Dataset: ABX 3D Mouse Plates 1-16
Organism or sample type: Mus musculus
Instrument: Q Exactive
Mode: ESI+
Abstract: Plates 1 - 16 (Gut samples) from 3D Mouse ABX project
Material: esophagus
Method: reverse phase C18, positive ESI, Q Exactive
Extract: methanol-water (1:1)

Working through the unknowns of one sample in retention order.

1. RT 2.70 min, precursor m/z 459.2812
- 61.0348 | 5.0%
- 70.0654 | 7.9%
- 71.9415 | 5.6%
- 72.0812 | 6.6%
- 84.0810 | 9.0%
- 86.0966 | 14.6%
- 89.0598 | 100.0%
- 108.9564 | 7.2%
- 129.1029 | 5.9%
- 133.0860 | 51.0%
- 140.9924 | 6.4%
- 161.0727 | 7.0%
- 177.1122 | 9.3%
Ion formula C21H39N4O7+; adduct and structure open. A better scan would help confirm this. (p = 0.93)

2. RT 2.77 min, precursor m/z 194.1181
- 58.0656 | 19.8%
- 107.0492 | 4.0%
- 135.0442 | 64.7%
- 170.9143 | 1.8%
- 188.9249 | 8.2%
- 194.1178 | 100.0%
Precursor loses C3H9N to 135.0442. Main product ions: 135.0442 C8H7O2+, 58.0656 C3H8N+. [M]+ of C11H16NO2; best candidate, uncertain: (4-carboxyphenyl)methyl-trimethylazanium, C[N+](C)(C)Cc1ccc(C(=O)O)cc1. (p = 0.57).
Chance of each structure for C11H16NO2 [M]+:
- (4-carboxyphenyl)methyl-trimethylazanium, C[N+](C)(C)Cc1ccc(C(=O)O)cc1 (57%)
- (3-carboxyphenyl)methyl-trimethylazanium, C[N+](C)(C)Cc1cccc(C(=O)O)c1 (6%)
- something else (37%)

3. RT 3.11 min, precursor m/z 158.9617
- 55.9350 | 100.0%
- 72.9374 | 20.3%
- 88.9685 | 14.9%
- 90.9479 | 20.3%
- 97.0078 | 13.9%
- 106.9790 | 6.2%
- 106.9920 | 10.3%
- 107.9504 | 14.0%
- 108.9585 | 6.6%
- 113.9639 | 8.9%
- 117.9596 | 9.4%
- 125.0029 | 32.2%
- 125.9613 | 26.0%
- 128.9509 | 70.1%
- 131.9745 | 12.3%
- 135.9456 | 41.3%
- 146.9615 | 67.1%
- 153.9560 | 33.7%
Reads as inorganic or metal-containing ion. (p = 0.80)

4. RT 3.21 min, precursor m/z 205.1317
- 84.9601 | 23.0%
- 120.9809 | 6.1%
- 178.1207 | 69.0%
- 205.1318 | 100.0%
Precursor loses HCN to 178.1207. Ion formula probably C10H18N2NaO+. A better scan would help confirm this. (p = 0.86)

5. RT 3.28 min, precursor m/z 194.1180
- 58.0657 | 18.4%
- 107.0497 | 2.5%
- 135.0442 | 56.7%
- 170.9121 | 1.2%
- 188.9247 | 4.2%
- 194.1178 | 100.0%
Precursor loses C3H9N to 135.0442. Assigned ions: 135.0442 C8H7O2+, 107.0497 C7H7O+, 58.0657 C3H8N+. [M]+ of C11H16NO2; best candidate, uncertain: (4-carboxyphenyl)methyl-trimethylazanium, C[N+](C)(C)Cc1ccc(C(=O)O)cc1. (p = 0.57).
Chance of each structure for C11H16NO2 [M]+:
- (4-carboxyphenyl)methyl-trimethylazanium, C[N+](C)(C)Cc1ccc(C(=O)O)cc1 (57%)
- (3-carboxyphenyl)methyl-trimethylazanium, C[N+](C)(C)Cc1cccc(C(=O)O)c1 (6%)
- something else (37%)

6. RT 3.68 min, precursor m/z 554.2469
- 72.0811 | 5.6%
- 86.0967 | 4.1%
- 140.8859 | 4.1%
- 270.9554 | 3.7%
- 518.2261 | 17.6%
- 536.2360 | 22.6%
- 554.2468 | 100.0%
Precursor loses H2O to 536.2360, 2 H2O to 518.2261. Fragments with one fitting formula: 86.0967 C5H12N+, 72.0811 C4H10N+.

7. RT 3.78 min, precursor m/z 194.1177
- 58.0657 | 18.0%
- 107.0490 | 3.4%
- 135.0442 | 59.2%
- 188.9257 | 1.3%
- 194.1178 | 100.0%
Precursor loses C3H9N to 135.0442. Main product ions: 135.0442 C8H7O2+, 58.0657 C3H8N+. [M]+ of C11H16NO2; best candidate, uncertain: (4-carboxyphenyl)methyl-trimethylazanium, C[N+](C)(C)Cc1ccc(C(=O)O)cc1. (p = 0.58).
Chance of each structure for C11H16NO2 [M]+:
- (4-carboxyphenyl)methyl-trimethylazanium, C[N+](C)(C)Cc1ccc(C(=O)O)cc1 (58%)
- (3-carboxyphenyl)methyl-trimethylazanium, C[N+](C)(C)Cc1cccc(C(=O)O)c1 (6%)
- something else (36%)

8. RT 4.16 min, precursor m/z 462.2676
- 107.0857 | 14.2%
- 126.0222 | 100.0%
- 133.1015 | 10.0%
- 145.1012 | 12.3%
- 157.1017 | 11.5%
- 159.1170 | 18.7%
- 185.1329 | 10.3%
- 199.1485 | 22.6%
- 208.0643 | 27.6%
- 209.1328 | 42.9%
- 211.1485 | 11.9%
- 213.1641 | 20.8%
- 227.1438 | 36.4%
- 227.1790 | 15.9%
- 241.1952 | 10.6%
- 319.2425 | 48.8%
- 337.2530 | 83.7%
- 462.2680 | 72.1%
Main product ions: 337.2530 C24H33O+, 319.2425 C24H31+, 227.1438 C16H19O+, 209.1328 C16H17+, 208.0643 C7H14NO4S+, 126.0222 C2H8NO3S+. Ion formula probably C26H40NO4S+. (p = 0.64)

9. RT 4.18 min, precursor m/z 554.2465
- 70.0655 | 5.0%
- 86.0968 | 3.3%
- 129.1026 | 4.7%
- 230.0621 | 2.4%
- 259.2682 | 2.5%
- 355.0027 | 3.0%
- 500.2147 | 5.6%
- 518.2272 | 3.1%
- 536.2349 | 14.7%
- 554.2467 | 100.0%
Precursor loses H2O to 536.2349, 2 H2O to 518.2272, 3 H2O to 500.2147. Fragments with one fitting formula: 129.1026 C6H13N2O+, 86.0968 C5H12N+, 70.0655 C4H8N+. Candidate ion formulas, none certain: C30H34F2N3O5+ (score 0.12, explains 100%).

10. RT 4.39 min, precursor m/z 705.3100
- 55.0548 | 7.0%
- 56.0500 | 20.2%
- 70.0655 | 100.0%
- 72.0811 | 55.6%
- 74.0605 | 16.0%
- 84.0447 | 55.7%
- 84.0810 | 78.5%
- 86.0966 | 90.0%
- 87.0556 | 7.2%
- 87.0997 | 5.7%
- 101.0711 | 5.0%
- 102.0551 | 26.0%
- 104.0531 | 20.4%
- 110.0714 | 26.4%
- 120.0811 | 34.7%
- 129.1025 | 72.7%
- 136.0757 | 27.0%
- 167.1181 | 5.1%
Ion formula probably C30H46N6NaO12+. Another ion of the same compound would help confirm this. (p = 0.61)

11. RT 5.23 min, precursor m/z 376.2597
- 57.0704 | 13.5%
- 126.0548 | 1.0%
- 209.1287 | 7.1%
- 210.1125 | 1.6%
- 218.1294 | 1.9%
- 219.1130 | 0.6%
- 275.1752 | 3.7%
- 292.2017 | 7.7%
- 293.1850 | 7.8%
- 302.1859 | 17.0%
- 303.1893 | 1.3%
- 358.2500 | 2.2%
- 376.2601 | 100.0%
Precursor loses H2O to 358.2500. Fragments: 302.1859 C17H24N3O2+, 293.1850 C16H25N2O3+, 57.0704 C4H9+. Likely CC(C)(C)C(=O)Nc1cc(NC(=O)C(C)(C)C)cc(NC(=O)C(C)(C)C)c1 (C21H33N3O3, [M+H]+). Class: Benzene and substituted derivatives. (p = 0.76).
Chance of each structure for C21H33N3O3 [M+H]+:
- CC(C)(C)C(=O)Nc1cc(NC(=O)C(C)(C)C)cc(NC(=O)C(C)(C)C)c1 (76%)
- something else (24%)

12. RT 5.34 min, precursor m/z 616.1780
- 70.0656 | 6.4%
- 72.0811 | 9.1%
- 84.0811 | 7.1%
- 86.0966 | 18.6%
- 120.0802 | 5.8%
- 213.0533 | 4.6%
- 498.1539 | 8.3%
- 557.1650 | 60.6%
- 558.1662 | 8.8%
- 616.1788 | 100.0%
Fragments with one fitting formula: 86.0966 C5H12N+, 84.0811 C5H10N+, 72.0811 C4H10N+.

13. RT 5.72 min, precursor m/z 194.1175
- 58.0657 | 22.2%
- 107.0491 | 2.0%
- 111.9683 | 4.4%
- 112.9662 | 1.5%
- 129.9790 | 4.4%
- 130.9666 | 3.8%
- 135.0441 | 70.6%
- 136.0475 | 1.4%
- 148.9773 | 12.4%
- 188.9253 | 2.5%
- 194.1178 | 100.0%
Precursor loses C3H9N to 135.0441. Ion formula C11H16NO2+; adduct and structure open. A better scan would help confirm this. (p = 0.97).
Chance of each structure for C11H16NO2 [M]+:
- (4-carboxyphenyl)methyl-trimethylazanium, C[N+](C)(C)Cc1ccc(C(=O)O)cc1 (47%)
- something else (53%)

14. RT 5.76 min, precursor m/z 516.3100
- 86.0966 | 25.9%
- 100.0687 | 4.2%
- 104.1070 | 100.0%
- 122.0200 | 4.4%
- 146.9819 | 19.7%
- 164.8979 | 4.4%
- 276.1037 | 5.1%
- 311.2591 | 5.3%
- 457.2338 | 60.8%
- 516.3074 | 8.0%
Fragments with one fitting formula: 104.1070 C5H14NO+, 86.0966 C5H12N+.

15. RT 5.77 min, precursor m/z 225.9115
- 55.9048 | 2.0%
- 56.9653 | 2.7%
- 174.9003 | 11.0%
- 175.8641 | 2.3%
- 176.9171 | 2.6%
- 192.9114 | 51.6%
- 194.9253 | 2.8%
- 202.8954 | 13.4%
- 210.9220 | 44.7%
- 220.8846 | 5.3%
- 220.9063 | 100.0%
Reads as inorganic or metal-containing ion. (p = 0.80)

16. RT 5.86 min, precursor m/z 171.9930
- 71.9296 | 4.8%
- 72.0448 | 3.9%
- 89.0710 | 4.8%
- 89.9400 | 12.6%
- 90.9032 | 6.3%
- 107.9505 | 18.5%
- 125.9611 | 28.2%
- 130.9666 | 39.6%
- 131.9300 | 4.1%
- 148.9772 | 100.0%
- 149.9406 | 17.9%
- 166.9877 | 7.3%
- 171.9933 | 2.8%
Reads as inorganic or metal-containing ion. (p = 0.80)

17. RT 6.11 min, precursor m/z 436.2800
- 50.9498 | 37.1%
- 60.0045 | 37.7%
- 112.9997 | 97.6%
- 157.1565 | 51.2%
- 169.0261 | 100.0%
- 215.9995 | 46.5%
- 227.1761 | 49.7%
Ion formula probably C21H43NO6P+. A better scan would help confirm this.

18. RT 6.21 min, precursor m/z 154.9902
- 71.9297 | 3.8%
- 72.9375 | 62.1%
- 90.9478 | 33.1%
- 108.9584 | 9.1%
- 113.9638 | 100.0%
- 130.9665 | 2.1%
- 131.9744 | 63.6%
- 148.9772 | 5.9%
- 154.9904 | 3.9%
Reads as inorganic or metal-containing ion. (p = 0.80)

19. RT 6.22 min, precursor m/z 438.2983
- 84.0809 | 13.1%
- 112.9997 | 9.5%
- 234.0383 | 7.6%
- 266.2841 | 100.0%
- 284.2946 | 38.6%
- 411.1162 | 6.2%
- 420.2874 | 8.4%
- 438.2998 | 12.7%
Fragment formulas: 284.2946 C18H38NO+, 266.2841 C18H36N+, 112.9997 CH6O4P+, 84.0809 C5H10N+. Likely the lipid LPE O-16:1 (C21H44NO6P, [M+H]+). (p = 0.90)

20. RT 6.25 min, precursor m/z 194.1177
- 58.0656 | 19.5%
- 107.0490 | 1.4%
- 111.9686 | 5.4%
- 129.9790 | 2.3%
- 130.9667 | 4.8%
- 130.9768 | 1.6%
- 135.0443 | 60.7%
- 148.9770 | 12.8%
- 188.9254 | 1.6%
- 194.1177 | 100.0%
Precursor loses C3H9N to 135.0443. Ion formula C11H16NO2+; adduct and structure open. A better scan would help confirm this. (p = 0.97).
Chance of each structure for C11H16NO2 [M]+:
- (4-carboxyphenyl)methyl-trimethylazanium, C[N+](C)(C)Cc1ccc(C(=O)O)cc1 (47%)
- something else (53%)

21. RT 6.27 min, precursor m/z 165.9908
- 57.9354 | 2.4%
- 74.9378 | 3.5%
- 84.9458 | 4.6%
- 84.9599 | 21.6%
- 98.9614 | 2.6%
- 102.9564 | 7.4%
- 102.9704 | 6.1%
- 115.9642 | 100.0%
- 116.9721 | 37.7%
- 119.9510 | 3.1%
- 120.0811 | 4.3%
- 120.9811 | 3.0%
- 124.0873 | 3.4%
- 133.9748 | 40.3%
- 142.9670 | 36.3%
Reads as inorganic or metal-containing ion. (p = 0.80)

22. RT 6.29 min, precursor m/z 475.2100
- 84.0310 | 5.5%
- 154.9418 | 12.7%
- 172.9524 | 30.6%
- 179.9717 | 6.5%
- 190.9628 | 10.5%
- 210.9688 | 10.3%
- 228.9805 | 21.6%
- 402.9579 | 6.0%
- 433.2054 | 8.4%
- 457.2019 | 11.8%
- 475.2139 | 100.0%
Candidate ion formulas, none certain: C24H36NaO6S+ (score 0.37, explains 86%).

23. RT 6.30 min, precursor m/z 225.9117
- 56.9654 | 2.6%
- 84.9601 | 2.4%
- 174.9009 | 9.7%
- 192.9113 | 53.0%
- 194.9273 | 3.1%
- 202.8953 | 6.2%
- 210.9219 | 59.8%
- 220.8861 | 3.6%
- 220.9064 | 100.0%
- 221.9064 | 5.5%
Reads as inorganic or metal-containing ion. (p = 0.80)

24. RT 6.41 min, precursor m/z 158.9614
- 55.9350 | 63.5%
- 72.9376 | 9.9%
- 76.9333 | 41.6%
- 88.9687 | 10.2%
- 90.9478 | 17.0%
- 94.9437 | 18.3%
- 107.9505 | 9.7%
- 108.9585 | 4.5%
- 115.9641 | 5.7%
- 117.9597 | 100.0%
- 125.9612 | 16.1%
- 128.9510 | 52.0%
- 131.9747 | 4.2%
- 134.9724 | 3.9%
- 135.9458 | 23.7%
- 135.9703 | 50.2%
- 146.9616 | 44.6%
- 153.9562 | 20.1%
Reads as inorganic or metal-containing ion. (p = 0.80)

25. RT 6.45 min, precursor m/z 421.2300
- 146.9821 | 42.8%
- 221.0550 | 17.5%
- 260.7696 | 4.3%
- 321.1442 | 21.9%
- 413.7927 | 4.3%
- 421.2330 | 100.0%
Likely Tri(butoxyethyl)phosphate, CCCCOCCOP(=O)(OCCOCCCC)OCCOCCCC (C18H39O7P, [M+Na]+). A better scan would help confirm this. (p = 0.72).
Chance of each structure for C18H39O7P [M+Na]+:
- Tri(butoxyethyl)phosphate, CCCCOCCOP(=O)(OCCOCCCC)OCCOCCCC (72%)
- tris[2-(2-methylpropoxy)ethyl] phosphate, CC(C)COCCOP(=O)(OCCOCC(C)C)OCCOCC(C)C (3%)
- something else (25%)
